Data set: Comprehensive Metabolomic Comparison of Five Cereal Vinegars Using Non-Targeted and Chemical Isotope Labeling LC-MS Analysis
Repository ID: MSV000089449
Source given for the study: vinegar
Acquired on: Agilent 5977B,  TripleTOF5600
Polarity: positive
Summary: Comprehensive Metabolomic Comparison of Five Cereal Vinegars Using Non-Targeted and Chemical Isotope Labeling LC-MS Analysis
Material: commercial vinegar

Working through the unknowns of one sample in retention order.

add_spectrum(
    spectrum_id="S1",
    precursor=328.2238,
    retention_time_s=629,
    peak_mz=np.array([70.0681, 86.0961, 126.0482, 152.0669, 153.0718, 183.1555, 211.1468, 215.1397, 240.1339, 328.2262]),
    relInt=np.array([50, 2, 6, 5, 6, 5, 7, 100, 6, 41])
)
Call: Tentative composition C16H30N3O4+. The call may need more than this one scan.
Peaks: 152.0669 = C3H10N3O4+; 215.1397 = C10H19N2O3+; 240.1339 = C11H18N3O3+; 328.2262 = precursor
Ranked candidates for C16H29N3O4 [M+H]+: Diprotin B, CC(C)CC(NC(=O)C1CCCN1C(=O)C(N)C(C)C)C(=O)O 0.13; CCC(C)C(NC(=O)C1CCCN1C(=O)C(N)C(C)C)C(=O)O 0.09; none of these 0.78

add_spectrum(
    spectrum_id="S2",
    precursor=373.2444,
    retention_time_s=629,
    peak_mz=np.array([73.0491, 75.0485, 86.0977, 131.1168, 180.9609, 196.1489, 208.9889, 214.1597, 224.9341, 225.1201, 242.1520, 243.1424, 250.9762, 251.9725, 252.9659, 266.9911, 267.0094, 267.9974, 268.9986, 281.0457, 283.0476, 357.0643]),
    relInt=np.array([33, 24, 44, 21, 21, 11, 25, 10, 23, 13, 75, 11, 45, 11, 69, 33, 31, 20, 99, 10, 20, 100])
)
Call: Tentative composition C17H33N4O5+. A better scan would help confirm this. Much of the strong signal is not assigned to this ion.

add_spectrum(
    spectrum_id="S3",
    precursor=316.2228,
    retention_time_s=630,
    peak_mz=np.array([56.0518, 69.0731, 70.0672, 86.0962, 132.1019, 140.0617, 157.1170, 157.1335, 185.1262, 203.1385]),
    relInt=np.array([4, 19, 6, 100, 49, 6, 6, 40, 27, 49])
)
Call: Ion C15H30N3O4+, likely [M+H]+ of C15H29N3O4; structure open.
Peaks: 86.0962 = C5H12N+; 132.1019 = C6H14NO2+; 157.1335 = C8H17N2O+; 203.1385 = C9H19N2O3+

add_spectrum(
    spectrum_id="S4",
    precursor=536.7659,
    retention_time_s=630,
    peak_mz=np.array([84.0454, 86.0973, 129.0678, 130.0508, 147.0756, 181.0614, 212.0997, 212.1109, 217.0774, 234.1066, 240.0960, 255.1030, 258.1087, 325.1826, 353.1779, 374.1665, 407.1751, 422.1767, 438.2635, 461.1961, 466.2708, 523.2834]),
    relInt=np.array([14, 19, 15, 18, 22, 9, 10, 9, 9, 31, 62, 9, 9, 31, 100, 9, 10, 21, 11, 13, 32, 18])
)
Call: Fragments with one fitting formula: 147.0756 C5H11N2O3+, 130.0508 C5H8NO3+, 86.0973 C5H12N+, 84.0454 C4H6NO+. No confident formula. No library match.

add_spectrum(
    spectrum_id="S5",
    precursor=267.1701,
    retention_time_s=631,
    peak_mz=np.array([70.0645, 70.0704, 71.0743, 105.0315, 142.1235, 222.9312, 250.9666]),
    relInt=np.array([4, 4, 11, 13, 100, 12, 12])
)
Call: Ion C14H23N2O3+, likely [M+H]+ of C14H22N2O3; structure open.
Peaks: 70.0645 = C4H8N+; 142.1235 = C8H16NO+
Ranked candidates for C14H22N2O3 [M+H]+: CC(C)C1C(=O)N2CCCC2C(=O)N1C1CCOC1 0.30; CC(C)C(=O)C1CCCN1C(=O)C1CCCC(=O)N1 (in silico) 0.03; none of these 0.67

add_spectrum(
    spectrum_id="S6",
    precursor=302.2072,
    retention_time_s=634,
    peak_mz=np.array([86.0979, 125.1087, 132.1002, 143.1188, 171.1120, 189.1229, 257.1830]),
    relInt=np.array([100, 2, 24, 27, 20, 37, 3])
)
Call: Ion C14H28N3O4+, likely [M+H]+ of C14H27N3O4; structure open.

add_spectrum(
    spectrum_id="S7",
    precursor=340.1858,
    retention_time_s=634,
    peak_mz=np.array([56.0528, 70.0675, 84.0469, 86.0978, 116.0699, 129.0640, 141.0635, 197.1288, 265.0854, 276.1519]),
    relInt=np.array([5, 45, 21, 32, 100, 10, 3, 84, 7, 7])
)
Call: Fragments with one fitting formula: 116.0699 C5H10NO2+, 86.0978 C5H12N+. No confident formula. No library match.

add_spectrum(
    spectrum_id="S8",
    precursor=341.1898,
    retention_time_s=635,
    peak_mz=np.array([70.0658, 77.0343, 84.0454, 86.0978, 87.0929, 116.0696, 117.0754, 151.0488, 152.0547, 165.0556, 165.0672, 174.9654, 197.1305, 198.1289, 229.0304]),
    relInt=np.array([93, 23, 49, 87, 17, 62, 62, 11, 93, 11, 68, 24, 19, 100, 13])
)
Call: [M+H]+ of C16H25N3O5; a weak lead is CCC(C)C(NC(=O)C1CCC(=O)N1)C(=O)N1CCCC1C(=O)O or something close to it. What was isolated is the M+1 isotope of that ion.

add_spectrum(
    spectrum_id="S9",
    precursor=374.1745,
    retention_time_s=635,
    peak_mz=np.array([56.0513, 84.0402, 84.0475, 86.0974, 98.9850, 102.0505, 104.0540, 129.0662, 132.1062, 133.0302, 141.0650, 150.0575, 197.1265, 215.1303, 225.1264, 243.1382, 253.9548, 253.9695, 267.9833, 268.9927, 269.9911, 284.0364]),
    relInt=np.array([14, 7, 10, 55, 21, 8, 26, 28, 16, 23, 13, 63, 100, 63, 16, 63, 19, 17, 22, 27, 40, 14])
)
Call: Tentative composition C16H28N3O5S+.
Peaks: 86.0974 = C5H12N+; 104.0540 = C4H10NS+; 129.0662 = C5H9N2O2+; 141.0650 = C6H9N2O2+; 150.0575 = C5H12NO2S+; 215.1303 = C14H17NO+•; 225.1264 = C8H21N2O3S+; 243.1382 = C14H17N3O+•

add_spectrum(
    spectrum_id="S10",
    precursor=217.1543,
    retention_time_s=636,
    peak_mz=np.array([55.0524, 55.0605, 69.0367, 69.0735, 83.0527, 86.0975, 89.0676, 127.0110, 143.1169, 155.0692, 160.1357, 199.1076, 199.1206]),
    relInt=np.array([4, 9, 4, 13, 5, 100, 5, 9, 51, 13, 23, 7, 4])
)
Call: Tentative composition C10H21N2O3+. The call may need more than this one scan.
Peaks: 86.0975 = C5H12N+

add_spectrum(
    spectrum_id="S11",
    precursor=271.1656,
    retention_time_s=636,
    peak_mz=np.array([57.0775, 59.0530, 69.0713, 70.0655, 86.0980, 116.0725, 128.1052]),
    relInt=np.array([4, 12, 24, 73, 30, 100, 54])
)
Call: Ion formula C13H23N2O4+; adduct and structure open. A better scan would help confirm this. Much of the strong signal is not assigned to this ion.

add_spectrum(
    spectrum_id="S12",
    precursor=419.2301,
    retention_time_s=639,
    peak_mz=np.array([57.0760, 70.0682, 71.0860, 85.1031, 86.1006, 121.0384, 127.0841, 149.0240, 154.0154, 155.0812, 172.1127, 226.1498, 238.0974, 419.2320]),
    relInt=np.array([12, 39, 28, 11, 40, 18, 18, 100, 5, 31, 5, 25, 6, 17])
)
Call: Fragments with one fitting formula: 172.1127 C12H14N+, 71.0860 C5H11+. No confident formula. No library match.

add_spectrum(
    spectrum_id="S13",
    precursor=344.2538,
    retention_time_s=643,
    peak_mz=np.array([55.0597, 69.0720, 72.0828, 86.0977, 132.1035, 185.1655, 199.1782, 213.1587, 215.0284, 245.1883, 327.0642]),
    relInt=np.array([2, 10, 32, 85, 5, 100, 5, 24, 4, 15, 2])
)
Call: [M+H]+ of C17H33N3O4; a weak lead is Val-Leu-Ile, CCC(C)C(NC(=O)C(CC(C)C)NC(=O)C(N)C(C)C)C(=O)O or something close to it. Class: Polypeptides.
Peaks: 86.0977 = C5H12N+; 185.1655 = C10H21N2O+; 213.1587 = C11H21N2O2+; 245.1883 = C15H23N3+•
Ranked candidates for C17H33N3O4 [M+H]+: Val-Ile-Ile, CCC(C)C(NC(=O)C(NC(=O)C(N)C(C)C)C(C)CC)C(=O)O 0.06; Val-Ile-Leu, CCC(C)C(NC(=O)C(N)C(C)C)C(=O)NC(CC(C)C)C(=O)O 0.04; Val-Leu-Ile, CCC(C)C(NC(=O)C(CC(C)C)NC(=O)C(N)C(C)C)C(=O)O 0.03; none of these 0.87

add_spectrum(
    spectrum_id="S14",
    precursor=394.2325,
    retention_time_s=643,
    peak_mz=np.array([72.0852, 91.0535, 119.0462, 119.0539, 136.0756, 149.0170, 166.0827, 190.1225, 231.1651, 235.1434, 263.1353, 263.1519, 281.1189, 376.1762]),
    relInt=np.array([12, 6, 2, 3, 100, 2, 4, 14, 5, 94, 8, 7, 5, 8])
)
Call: [M+H]+ of C20H31N3O5; a weak lead is Tyr-Val-Ile, CCC(C)C(NC(=O)C(NC(=O)C(N)Cc1ccc(O)cc1)C(C)C)C(=O)O or something close to it.
Peaks: 91.0535 = C7H7+; 136.0756 = C8H10NO+; 190.1225 = C12H16NO+; 235.1434 = C13H19N2O2+
Ranked candidates for C20H31N3O5 [M+H]+: Tyr-Val-Leu, CC(C)CC(NC(=O)C(NC(=O)C(N)Cc1ccc(O)cc1)C(C)C)C(=O)O 0.11; Tyr-Val-Ile, CCC(C)C(NC(=O)C(NC(=O)C(N)Cc1ccc(O)cc1)C(C)C)C(=O)O 0.07; none of these 0.82

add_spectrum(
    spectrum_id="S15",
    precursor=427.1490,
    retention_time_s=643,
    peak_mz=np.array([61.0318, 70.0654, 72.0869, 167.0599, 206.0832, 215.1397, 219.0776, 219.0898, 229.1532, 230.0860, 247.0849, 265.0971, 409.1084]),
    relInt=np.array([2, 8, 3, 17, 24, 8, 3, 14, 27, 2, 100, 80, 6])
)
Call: Ion C22H23N2O7+, likely [M+H]+ of C22H22N2O7; structure open.
Peaks: 70.0654 = C4H8N+; 167.0599 = C11H7N2+; 206.0832 = C14H10N2+•; 219.0898 = C12H13NO3+•; 247.0849 = C13H13NO4+•; 265.0971 = C16H13N2O2+
Ranked candidates for C22H22N2O7 [M+H]+: OCC1OC(OCc2ccoc2-c2nccc3c2[nH]c2ccccc23)C(O)C(O)C1O (in silico) 0.09; OCC1OC(OCc2ccc(-c3nccc4c3[nH]c3ccccc34)o2)C(O)C(O)C1O (in silico) 0.03; OCC1OC(OCc2ccc(-c3nccc4[nH]c5ccccc5c34)o2)C(O)C(O)C1O (in silico) 0.03; none of these 0.85

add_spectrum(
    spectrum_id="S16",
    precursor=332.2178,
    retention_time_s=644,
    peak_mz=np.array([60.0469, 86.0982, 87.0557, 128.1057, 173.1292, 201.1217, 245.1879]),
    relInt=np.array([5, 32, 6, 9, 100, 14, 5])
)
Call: Ion C15H30N3O5+, likely [M+H]+ of C15H29N3O5; structure open. A better scan would help confirm this.
Peaks: 87.0557 = C3H7N2O+; 173.1292 = C8H17N2O2+; 245.1879 = C12H25N2O3+
Ranked candidates for C15H29N3O5 [M+H]+: Ile-Ser-Ile, CCC(C)C(N)C(=O)NC(CO)C(=O)NC(C(=O)O)C(C)CC 0.10; Leu-Ser-Leu, CC(C)CC(N)C(=O)NC(CO)C(=O)NC(CC(C)C)C(=O)O 0.05; Ile-Ser-Leu, CCC(C)C(N)C(=O)NC(CO)C(=O)NC(CC(C)C)C(=O)O 0.04; Leu-Ser-Ile, CCC(C)C(NC(=O)C(CO)NC(=O)C(N)CC(C)C)C(=O)O 0.04; none of these 0.77

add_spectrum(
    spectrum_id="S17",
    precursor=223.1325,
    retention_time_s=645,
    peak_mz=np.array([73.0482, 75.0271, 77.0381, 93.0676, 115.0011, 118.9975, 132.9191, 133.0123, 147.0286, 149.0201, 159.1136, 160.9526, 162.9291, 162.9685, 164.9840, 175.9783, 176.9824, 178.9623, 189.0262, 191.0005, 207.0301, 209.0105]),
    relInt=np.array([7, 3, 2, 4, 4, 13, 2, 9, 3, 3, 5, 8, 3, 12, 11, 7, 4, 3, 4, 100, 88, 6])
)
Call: Tentative composition C13H19O3+. The call may need more than this one scan. Much of the strong signal is not assigned to this ion.

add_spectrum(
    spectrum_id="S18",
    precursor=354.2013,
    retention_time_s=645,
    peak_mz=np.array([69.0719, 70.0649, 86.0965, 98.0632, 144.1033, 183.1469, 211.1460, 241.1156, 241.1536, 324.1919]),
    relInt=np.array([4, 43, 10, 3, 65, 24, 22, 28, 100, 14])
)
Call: Tentative composition C15H29N3NaO5+. This ion alone may not settle the call.
Peaks: 70.0649 = C4H8N+; 86.0965 = C5H12N+; 144.1033 = C7H14NO2+; 183.1469 = C8H20N2NaO+; 241.1156 = C9H18N2NaO4+; 324.1919 = C14H27N3NaO4+

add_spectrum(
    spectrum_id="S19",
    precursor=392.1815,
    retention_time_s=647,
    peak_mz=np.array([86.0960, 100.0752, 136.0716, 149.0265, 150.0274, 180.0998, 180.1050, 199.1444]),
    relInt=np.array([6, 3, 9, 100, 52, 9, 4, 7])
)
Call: Fragments with one fitting formula: 86.0960 C5H12N+. Candidate ion formulas, none certain: C19H26N3O6+ (score 0.35, explains 93%). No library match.

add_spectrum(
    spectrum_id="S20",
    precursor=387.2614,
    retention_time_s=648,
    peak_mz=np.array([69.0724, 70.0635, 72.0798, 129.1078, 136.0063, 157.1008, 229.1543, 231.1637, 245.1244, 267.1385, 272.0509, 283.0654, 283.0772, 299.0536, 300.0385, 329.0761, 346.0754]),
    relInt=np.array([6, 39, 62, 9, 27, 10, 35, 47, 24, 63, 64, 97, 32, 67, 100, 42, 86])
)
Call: Tentative composition C18H35N4O5+. A better scan would help confirm this. Much of the strong signal is not assigned to this ion.

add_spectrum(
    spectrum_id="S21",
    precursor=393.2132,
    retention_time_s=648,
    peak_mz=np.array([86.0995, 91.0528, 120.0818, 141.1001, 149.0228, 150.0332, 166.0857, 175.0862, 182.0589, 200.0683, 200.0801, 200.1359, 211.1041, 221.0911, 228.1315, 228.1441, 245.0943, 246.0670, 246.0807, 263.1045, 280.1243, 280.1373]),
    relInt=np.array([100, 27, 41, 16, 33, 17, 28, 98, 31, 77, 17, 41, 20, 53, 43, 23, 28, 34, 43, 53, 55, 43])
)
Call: Ion formula C19H29N4O5+; adduct and structure open. Class: Polypeptides. A better scan would help confirm this.
Peaks: 120.0818 = C8H10N+; 149.0228 = C8H5O3+; 166.0857 = C9H12NO2+; 175.0862 = C10H11N2O+; 200.0801 = C8H12N2O4+•; 211.1041 = C5H15N4O5+; 221.0911 = C11H13N2O3+; 245.0943 = C13H13N2O3+; 246.0807 = C16H10N2O+•; 263.1045 = C13H15N2O4+

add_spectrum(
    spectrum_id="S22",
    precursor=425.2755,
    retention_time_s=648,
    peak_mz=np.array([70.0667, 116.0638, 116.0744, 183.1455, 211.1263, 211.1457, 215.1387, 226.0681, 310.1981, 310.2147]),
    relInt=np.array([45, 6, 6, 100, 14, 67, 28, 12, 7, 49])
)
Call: Ion formula C21H37N4O5+; adduct and structure open. A better scan would help confirm this.
